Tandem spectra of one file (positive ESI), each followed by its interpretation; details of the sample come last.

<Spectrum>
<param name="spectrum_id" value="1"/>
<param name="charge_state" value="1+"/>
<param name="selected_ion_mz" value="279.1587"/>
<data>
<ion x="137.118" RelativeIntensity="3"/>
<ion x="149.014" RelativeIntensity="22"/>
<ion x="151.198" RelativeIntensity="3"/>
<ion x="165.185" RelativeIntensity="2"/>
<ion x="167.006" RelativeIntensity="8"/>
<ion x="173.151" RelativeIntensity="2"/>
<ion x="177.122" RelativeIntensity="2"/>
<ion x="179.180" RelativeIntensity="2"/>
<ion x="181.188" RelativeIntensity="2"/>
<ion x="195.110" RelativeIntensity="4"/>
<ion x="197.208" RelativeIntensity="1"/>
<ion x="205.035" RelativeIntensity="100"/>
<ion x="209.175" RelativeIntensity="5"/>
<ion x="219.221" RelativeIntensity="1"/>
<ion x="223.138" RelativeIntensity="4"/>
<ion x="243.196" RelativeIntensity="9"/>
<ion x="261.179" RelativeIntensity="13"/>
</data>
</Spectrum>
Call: Ion formula C16H23O4+; adduct and structure open. This scan alone may not settle the call. Much of the strong signal is not assigned to this ion. Retention 725 s.

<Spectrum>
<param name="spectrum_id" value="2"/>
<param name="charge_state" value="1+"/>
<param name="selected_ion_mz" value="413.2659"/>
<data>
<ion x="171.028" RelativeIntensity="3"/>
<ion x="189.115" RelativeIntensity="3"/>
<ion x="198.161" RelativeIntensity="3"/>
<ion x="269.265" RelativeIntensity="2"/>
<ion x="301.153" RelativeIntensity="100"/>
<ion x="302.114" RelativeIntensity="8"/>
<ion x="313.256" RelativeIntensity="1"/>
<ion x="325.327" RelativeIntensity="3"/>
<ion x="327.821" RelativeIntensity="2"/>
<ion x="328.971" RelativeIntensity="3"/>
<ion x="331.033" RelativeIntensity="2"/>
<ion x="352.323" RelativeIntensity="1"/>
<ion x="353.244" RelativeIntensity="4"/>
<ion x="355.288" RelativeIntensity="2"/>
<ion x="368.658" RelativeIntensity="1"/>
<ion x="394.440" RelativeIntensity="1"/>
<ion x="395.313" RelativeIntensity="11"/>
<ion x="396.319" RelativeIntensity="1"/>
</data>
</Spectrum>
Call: Ion formula probably C24H38NaO4+. Another ion of the same compound would help confirm this. Retention 716 s.

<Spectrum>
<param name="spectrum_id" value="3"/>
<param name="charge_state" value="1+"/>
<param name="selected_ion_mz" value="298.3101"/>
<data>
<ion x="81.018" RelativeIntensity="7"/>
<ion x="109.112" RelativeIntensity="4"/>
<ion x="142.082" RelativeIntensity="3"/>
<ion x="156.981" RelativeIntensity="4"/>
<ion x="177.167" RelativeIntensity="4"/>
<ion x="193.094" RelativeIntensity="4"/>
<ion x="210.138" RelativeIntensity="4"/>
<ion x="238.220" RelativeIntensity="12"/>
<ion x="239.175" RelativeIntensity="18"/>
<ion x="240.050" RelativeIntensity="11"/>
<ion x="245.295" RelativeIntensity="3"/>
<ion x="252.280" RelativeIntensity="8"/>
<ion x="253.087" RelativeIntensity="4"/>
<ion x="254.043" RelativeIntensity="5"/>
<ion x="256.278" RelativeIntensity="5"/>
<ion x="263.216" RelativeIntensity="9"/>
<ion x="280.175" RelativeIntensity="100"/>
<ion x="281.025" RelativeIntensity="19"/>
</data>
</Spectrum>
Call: Ion formula probably C19H40NO+. Much of the strong signal is not assigned to this ion. Retention 718 s.

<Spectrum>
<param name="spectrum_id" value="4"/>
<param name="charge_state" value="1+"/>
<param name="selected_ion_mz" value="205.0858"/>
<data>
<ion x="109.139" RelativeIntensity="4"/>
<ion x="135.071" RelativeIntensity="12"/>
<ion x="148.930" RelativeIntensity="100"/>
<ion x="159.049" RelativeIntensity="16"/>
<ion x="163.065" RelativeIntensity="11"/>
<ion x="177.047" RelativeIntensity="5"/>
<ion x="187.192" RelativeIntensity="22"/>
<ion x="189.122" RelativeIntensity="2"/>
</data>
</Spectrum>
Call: Ion formula probably C12H13O3+. This scan alone may not settle the call. Much of the strong signal is not assigned to this ion. Retention 680 s.

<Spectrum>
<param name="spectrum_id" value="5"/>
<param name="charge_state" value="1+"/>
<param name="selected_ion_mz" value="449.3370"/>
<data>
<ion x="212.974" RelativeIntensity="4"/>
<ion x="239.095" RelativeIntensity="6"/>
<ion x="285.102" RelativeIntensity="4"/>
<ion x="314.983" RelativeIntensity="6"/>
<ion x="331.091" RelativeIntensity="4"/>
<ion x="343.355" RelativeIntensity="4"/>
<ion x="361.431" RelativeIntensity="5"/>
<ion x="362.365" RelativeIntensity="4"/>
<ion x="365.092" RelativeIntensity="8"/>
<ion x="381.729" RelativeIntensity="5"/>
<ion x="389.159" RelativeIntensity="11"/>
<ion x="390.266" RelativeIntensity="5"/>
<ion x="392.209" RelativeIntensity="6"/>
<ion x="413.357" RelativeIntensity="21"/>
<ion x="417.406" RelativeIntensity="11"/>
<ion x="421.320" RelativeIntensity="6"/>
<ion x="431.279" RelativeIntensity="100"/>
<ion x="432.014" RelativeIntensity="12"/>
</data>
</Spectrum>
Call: Ion formula probably C26H45N2O4+. This scan alone may not settle the call. Much of the strong signal is not assigned to this ion. Retention 711 s.

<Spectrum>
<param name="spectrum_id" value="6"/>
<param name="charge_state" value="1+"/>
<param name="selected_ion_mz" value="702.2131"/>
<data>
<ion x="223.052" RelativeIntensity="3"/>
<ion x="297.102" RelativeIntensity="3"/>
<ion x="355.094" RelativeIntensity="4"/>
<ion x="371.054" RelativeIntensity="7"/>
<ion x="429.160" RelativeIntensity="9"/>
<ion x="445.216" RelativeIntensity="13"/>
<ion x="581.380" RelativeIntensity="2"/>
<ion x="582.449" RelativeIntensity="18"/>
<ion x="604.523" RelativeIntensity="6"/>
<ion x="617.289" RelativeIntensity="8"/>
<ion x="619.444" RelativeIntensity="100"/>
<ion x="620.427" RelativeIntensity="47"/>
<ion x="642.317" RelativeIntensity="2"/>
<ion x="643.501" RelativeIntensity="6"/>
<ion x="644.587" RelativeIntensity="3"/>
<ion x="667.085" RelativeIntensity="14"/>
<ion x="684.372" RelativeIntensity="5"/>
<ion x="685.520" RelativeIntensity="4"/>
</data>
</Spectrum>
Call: Reads as siloxane background ion. This scan alone may not settle the call. Retention 724 s.

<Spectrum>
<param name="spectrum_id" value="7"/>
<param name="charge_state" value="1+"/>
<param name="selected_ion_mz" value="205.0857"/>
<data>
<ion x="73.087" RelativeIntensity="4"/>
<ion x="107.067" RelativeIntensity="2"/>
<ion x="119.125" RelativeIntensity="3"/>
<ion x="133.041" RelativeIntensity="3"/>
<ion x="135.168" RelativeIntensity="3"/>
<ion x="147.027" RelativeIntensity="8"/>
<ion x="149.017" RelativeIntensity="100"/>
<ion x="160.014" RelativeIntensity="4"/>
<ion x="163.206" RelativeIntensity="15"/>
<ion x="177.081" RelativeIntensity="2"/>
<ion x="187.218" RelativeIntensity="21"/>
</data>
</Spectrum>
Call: Ion formula probably C12H13O3+. This scan alone may not settle the call. Much of the strong signal is not assigned to this ion. Retention 703 s.

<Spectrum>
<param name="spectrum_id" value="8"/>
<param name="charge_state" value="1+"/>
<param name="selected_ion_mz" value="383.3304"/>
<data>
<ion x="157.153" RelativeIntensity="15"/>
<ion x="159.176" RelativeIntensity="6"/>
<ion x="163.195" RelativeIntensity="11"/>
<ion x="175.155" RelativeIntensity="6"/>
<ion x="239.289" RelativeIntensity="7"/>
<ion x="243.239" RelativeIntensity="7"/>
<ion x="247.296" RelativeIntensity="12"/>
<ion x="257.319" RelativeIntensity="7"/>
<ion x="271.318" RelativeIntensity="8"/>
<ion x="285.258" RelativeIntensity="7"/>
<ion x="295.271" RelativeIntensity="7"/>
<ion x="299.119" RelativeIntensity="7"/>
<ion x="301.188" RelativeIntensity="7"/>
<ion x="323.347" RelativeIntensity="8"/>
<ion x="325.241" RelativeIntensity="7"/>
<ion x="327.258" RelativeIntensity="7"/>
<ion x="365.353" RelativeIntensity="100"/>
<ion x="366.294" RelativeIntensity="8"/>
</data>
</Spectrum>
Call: Ion formula probably C27H43O+. This scan alone may not settle the call. Retention 698 s.

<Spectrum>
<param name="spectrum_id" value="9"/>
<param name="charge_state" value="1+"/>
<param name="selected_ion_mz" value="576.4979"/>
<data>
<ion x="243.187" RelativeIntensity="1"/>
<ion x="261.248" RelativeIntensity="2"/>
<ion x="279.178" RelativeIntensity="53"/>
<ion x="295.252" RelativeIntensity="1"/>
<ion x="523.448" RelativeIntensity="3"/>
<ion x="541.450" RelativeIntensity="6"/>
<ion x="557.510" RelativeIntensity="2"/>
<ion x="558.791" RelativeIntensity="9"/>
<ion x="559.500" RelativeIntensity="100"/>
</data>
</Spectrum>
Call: Ion formula probably C36H66NO4+. This scan alone may not settle the call. Retention 726 s.

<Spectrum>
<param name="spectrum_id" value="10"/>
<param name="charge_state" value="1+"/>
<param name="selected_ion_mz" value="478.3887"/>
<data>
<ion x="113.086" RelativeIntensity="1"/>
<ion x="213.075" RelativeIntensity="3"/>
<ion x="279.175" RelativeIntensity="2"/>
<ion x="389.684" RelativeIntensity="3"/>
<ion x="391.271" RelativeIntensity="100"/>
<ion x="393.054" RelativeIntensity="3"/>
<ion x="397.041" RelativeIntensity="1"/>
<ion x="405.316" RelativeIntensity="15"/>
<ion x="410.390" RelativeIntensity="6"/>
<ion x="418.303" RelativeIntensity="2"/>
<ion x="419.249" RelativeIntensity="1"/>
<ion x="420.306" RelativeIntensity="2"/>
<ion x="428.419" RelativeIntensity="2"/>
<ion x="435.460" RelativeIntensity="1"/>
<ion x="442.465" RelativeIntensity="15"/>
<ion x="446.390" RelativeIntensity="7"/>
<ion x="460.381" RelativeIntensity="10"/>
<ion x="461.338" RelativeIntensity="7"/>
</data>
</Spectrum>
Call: Ion formula probably C29H52NO4+. Retention 717 s.

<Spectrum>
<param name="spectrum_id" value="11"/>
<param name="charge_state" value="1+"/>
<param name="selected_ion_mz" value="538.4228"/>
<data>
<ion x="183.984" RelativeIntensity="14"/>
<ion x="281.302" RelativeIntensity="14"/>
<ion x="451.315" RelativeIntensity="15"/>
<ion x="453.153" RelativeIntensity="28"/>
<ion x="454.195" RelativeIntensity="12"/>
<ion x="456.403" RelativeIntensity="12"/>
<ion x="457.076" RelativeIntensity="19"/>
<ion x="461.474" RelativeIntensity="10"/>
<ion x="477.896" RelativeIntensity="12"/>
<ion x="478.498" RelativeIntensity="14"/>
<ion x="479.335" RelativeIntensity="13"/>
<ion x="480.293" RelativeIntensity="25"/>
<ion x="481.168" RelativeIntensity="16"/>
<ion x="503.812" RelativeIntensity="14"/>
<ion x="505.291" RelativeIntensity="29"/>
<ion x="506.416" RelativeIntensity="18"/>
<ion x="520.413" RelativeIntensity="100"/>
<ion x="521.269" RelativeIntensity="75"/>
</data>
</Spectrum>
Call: Ion formula C28H61NO6P+; adduct and structure open. This scan alone may not settle the call. Much of the strong signal is not assigned to this ion. Retention 742 s.

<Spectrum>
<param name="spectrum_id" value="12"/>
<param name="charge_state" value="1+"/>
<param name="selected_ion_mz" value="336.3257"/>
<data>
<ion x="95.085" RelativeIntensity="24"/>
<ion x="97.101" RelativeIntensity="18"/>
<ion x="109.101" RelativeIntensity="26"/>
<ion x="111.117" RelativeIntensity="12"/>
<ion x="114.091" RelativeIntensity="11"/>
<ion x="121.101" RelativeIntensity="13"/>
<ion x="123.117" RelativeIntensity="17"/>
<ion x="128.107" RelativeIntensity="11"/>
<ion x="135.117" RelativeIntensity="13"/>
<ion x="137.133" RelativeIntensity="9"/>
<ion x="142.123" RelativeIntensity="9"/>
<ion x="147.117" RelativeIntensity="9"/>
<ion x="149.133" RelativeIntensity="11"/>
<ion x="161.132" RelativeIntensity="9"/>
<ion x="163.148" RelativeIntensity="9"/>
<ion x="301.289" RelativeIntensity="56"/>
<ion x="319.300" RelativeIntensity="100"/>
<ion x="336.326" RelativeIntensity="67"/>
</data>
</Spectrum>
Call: Ion formula C22H42NO+; adduct and structure open. Retention 731 s.
Annotated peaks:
- 336.326: C22H42NO+ precursor
- 319.300: C22H39O+ loss of NH3
- 301.289: C22H37+ loss of H2O + NH3
- 163.148: C12H19+
- 161.132: C12H17+
- 149.133: C11H17+
- 147.117: C11H15+
- 142.123: C8H16NO+
- 137.133: C10H17+
- 135.117: C10H15+
- 128.107: C7H14NO+
- 123.117: C9H15+
- 121.101: C9H13+
- 114.091: C6H12NO+
- 111.117: C8H15+
- 109.101: C8H13+
- 97.101: C7H13+
- 95.085: C7H11+

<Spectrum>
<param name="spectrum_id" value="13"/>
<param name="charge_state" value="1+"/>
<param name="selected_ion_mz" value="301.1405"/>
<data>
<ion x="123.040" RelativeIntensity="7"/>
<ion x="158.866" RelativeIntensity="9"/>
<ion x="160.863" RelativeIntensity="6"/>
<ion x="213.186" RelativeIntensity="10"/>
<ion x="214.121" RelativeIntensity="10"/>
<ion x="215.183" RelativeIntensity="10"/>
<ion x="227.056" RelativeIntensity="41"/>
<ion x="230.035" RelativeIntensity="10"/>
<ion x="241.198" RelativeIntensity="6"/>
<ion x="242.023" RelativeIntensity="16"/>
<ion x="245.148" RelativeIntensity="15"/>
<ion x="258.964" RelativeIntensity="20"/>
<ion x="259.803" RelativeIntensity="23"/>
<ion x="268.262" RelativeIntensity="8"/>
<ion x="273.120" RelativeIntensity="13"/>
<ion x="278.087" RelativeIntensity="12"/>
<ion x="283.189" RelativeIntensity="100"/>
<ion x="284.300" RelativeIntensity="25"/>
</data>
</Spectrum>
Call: Ion formula probably C16H22NaO4+. This scan alone may not settle the call. Much of the strong signal is not assigned to this ion. Retention 677 s.

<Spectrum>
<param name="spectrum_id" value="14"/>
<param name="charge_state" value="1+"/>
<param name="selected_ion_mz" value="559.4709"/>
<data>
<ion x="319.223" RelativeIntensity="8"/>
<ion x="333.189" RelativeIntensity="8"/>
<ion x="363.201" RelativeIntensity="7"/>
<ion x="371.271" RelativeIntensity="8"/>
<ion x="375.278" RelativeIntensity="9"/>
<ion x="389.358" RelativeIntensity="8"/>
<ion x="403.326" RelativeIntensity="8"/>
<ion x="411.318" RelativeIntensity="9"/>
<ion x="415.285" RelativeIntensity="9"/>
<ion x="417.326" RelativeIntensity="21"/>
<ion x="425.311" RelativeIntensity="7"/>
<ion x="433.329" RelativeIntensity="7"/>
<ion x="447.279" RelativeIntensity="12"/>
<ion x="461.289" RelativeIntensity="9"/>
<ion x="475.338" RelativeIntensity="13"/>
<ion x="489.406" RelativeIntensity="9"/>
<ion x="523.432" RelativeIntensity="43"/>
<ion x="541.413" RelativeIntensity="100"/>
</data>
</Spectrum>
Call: Ion formula probably C36H63O4+. This scan alone may not settle the call. Much of the strong signal is not assigned to this ion. Retention 727 s.

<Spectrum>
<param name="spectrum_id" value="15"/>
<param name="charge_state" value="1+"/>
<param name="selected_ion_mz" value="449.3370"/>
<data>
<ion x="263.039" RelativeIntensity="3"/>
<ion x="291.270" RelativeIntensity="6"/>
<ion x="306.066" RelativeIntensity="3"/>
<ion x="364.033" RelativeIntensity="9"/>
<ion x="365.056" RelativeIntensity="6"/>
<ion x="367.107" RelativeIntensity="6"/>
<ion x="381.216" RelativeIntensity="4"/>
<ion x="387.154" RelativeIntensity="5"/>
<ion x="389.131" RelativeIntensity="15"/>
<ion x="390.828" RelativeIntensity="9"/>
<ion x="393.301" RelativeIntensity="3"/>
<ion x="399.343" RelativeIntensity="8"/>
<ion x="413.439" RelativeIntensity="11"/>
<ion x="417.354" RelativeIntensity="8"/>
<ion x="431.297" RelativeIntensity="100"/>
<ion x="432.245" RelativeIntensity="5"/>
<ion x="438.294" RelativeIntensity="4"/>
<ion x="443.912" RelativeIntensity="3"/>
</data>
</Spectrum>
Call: Ion formula probably C26H45N2O4+. This scan alone may not settle the call. Much of the strong signal is not assigned to this ion. Retention 679 s.

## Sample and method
Species: Homo sapiens
Acquired on: LTQ Velos ETD
Run details: clinical group: undiagnosed disease network participant (proband or relative); material: blood plasma; method: LC-MS/MS lipidomics positive mode
Project: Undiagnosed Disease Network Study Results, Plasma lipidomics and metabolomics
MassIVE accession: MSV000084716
